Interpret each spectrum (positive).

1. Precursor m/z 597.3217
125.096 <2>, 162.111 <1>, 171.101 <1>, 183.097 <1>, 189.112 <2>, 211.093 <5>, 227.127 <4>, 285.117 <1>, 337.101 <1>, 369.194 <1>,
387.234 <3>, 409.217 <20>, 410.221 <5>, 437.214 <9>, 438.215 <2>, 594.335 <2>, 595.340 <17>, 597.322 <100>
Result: Ion formula probably C29H50NaO11+. Retention 341 s.
Assigned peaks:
- 597.322 C29H50NaO11+ precursor
- 437.214 C21H34NaO8+
- 409.217 C20H34NaO7+
- 387.234 C18H36NaO7+
- 369.194 C19H29O7+
- 285.117 C10H21O9+
- 211.093 C9H16NaO4+
- 189.112 C9H17O4+
- 125.096 C8H13O+

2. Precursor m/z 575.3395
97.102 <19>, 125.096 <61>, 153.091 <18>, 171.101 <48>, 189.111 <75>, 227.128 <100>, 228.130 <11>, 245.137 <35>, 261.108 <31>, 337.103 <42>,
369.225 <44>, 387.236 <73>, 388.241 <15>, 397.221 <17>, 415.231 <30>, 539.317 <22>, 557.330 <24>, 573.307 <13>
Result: Ion formula probably C29H51O11+. Retention 342 s.
Assigned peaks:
- 557.330 C29H49O10+ (loss of H2O)
- 539.317 C29H47O9+ (loss of 2 H2O)
- 415.231 C21H35O8+
- 397.221 C21H33O7+
- 387.236 C20H35O7+
- 369.225 C20H33O6+
- 245.137 C12H21O5+
- 227.128 C12H19O4+
- 189.111 C9H17O4+
- 171.101 C9H15O3+
- 153.091 C9H13O2+
- 125.096 C8H13O+
- 97.102 C7H13+

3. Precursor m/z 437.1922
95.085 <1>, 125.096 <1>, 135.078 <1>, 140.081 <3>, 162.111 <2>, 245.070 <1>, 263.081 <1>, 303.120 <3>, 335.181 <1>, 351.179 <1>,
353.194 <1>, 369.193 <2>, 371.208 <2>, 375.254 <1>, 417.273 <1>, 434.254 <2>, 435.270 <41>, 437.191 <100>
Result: Ion formula probably C24H30NaO6+. A better scan would help confirm this. Retention 343 s.

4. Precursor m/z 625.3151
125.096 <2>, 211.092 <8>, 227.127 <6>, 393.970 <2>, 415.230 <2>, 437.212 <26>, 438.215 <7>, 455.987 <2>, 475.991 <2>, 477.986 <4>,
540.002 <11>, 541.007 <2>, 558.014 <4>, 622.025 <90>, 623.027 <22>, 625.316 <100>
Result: Ion formula probably C30H50NaO12+. This ion alone may not settle the call. Retention 345 s.

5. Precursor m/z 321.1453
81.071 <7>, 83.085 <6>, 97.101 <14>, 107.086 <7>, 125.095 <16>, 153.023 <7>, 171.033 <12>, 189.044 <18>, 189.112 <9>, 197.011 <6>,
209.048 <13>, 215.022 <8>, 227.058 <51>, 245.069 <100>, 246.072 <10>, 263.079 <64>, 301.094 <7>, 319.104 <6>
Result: Low-mass fragments fit 97.101 C7H13+, 83.085 C6H11+, 81.071 C6H9+. Candidate ion formulas, none certain: C16H21N2O5+ (score 0.25, explains 79%). Retention 345 s.

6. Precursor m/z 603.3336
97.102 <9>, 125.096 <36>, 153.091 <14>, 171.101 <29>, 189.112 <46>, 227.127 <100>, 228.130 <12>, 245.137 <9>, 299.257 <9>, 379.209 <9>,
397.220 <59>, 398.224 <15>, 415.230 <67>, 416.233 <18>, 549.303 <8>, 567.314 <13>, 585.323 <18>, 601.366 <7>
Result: Ion formula probably C30H51O12+. Retention 346 s.
Assigned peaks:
- 585.323 C30H49O11+ (loss of H2O)
- 567.314 C30H47O10+ (loss of 2 H2O)
- 549.303 C30H45O9+ (loss of 3 H2O)
- 415.230 C21H35O8+
- 397.220 C21H33O7+
- 379.209 C21H31O6+
- 299.257 C18H35O3+
- 245.137 C12H21O5+
- 227.127 C12H19O4+
- 189.112 C9H17O4+
- 171.101 C9H15O3+
- 153.091 C9H13O2+
- 125.096 C8H13O+
- 97.102 C7H13+

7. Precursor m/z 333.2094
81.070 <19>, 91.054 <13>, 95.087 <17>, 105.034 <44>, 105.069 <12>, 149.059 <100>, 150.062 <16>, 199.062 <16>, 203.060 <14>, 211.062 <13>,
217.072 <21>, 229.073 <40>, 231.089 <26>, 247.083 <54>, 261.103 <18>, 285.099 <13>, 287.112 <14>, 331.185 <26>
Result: Ion formula probably C20H29O4+. A better scan would help confirm this. Retention 350 s.

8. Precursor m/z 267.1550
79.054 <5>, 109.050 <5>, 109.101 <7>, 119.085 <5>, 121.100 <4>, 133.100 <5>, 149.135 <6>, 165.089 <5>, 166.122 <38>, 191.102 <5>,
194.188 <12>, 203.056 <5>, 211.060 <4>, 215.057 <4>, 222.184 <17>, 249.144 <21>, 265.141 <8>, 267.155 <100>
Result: Precursor loses H2O to 249.144. Low-mass fragments fit 149.135 C11H17+. Retention 351 s.

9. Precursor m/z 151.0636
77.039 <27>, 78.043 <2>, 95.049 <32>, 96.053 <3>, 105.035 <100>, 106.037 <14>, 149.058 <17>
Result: Ion formula probably C6H7N4O+. A better scan would help confirm this. Much of the strong signal is not assigned to this ion. Retention 358 s.

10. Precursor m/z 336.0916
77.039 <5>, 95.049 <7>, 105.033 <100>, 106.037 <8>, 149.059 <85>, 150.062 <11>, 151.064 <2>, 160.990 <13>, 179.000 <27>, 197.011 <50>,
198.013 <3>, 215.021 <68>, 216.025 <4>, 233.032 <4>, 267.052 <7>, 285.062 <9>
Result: Likely calcium adduct ion: CaC11H22NO8+. Retention 361 s.

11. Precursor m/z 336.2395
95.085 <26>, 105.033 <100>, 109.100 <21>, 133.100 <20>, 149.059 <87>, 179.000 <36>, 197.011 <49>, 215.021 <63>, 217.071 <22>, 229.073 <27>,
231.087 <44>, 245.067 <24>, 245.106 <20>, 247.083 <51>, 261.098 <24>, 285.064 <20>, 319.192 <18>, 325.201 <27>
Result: Likely calcium adduct ion: CaC15H38NO4+. Retention 365 s.

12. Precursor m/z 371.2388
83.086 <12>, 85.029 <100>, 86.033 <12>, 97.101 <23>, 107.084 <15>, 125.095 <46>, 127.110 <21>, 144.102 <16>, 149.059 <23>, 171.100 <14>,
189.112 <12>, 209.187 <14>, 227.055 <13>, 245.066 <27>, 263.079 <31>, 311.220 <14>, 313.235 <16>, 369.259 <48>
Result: Ion formula probably C20H35O6+. A better scan would help confirm this. Retention 367 s.
Assigned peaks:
- 313.235 C18H33O4+ (loss of C2H2O2)
- 311.220 C18H31O4+ (loss of C2H4O2)
- 189.112 C9H17O4+
- 171.100 C9H15O3+
- 149.059 C9H9O2+
- 125.095 C8H13O+
- 107.084 C8H11+
- 97.101 C7H13+
- 85.029 C4H5O2+
- 83.086 C6H11+

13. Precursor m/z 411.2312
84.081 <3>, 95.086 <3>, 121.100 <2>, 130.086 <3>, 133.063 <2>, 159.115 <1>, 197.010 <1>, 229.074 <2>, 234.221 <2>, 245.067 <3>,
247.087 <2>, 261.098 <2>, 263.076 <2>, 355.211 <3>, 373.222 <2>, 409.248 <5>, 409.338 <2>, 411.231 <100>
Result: Low-mass fragments fit 95.086 C7H11+, 84.081 C5H10N+. Retention 368 s.

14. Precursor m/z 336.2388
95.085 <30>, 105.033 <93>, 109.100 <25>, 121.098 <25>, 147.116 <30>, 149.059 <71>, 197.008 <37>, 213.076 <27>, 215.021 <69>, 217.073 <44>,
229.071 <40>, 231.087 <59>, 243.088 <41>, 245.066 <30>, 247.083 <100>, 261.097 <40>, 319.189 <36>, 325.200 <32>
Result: Likely calcium adduct ion: CaC15H38NO4+. Retention 369 s.

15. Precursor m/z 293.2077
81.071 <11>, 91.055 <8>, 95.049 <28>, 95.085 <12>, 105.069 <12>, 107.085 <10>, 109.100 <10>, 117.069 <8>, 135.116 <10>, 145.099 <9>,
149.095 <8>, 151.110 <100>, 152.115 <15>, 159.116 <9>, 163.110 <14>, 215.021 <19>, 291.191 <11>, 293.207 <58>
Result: Candidate ion formulas, none certain: C13H29N2O5+ (score 0.63, explains 89%). Top candidate: [M+H]+ of C13H28N2O5. Under C13H29N2O5+: assigned ions: 163.110 C11H15O+, 159.116 C12H15+, 151.110 C10H15O+, 149.095 C10H13O+, 145.099 C6H13N2O2+, 135.116 C10H15+, 117.069 C9H9+, 109.100 C8H13+, 107.085 C8H11+, 105.069 C8H9+, 95.085 C7H11+, 95.049 C6H7O+, 91.055 C7H7+, 81.071 C6H9+. Retention 372 s.

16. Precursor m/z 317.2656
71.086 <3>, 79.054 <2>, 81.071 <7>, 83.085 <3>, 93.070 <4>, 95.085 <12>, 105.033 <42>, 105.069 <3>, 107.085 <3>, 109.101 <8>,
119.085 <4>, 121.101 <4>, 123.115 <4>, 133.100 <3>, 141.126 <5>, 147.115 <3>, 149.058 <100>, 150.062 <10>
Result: Ion formula probably C18H37O4+. A better scan would help confirm this. Retention 373 s.

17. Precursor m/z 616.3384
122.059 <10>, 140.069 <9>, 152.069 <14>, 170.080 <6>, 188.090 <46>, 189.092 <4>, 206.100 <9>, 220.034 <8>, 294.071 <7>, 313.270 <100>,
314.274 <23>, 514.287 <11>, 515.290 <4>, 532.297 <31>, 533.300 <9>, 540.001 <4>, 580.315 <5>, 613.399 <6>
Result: Candidate ion formulas, none certain: C36H46N3O6+ (score 0.11, explains 93%). Retention 376 s.

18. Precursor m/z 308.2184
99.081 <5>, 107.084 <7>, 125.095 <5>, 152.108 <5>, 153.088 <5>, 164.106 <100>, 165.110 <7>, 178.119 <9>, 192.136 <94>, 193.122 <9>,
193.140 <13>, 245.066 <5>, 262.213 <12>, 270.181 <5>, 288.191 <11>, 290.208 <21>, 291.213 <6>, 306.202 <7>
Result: Precursor loses H2O to 290.208, CH2O2 to 262.213. Retention 378 s.

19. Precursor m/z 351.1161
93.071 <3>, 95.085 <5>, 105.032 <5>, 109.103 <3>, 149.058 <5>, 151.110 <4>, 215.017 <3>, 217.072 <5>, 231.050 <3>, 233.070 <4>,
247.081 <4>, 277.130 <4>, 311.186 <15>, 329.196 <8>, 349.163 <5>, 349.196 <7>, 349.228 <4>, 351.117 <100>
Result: Low-mass fragments fit 109.103 C8H13+, 93.071 C7H9+. Retention 379 s.

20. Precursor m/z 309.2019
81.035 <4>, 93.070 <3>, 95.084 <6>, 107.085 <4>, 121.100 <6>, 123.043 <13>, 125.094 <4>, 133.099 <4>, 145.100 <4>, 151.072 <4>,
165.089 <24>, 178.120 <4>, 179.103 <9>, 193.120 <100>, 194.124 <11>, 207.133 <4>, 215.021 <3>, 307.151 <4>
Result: Candidate ion formulas, none certain: C13H29N2O6+ (score 0.24, explains 80%). Retention 381 s.

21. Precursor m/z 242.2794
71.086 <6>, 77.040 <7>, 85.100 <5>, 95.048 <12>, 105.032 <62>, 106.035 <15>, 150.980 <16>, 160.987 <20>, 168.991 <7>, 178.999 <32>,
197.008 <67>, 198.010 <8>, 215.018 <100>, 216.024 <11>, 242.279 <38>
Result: Unassigned. Retention 402 s.

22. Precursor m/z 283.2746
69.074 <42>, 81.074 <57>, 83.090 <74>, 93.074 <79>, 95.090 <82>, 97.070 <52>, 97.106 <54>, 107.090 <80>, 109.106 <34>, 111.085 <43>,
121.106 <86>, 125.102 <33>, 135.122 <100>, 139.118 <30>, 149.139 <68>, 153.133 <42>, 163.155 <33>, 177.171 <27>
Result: Not annotated. Retention 426 s.

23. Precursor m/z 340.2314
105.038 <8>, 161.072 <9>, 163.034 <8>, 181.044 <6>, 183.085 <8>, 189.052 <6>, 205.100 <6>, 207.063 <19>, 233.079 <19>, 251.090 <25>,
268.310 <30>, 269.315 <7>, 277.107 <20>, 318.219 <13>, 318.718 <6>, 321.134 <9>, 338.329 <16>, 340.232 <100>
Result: Ion formula probably C19H34NO2S+. The call may need more than this one scan. Much of the strong signal is not assigned to this ion. Retention 434 s.

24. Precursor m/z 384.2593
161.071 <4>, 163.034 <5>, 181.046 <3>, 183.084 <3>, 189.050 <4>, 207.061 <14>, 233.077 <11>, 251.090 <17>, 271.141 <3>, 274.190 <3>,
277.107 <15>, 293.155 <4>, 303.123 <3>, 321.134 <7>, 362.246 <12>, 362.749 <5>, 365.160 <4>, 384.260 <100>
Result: Not annotated. Retention 435 s.

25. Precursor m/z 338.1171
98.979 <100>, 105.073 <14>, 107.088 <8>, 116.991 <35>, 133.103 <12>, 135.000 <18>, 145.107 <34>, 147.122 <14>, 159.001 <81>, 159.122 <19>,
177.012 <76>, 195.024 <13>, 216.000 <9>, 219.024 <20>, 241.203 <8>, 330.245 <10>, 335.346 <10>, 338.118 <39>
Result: Candidate ion formulas, none certain: C15H20N3O4S+ (score 0.56, explains 74%). Top candidate: [M+H]+ of C15H19N3O4S. Under C15H20N3O4S+: main product ions: 219.024 C10H7N2O2S+, 177.012 C8H5N2OS+, 105.073 C5H13S+. Retention 464 s.

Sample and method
Organism or sample type: Homo sapiens
Acquired on: impact
Clinical group: healthy
Extract: methanol-water (1:1)
Material: feces
Method: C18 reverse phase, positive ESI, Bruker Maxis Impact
Title: SEED Grants - - Fecal
